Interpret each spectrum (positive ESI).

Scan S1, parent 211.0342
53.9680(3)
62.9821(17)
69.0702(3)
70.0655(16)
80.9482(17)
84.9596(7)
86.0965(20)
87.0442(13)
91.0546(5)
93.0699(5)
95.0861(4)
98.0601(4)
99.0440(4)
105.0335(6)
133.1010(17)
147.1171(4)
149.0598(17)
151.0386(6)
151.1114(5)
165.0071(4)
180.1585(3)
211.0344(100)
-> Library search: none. Formula: undetermined. Low-mass fragments fit 87.0442 C4H7O2+. Retention 149 s.

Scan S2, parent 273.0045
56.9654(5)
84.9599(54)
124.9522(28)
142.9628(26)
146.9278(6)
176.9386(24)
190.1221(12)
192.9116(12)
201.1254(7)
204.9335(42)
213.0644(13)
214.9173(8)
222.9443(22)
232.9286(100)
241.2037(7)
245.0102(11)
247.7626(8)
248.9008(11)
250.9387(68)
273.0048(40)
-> Reads as inorganic or metal-containing ion. Estimated probability 0.80. Retention 150 s.

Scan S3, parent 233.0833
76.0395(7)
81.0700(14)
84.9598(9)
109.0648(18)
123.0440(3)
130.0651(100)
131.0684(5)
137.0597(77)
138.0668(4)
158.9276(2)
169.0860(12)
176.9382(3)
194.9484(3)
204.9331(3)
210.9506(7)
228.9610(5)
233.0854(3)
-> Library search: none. Formula: undetermined. Low-mass fragments fit 130.0651 C9H8N+, 109.0648 C7H9O+, 81.0700 C6H9+. Retention 152 s.
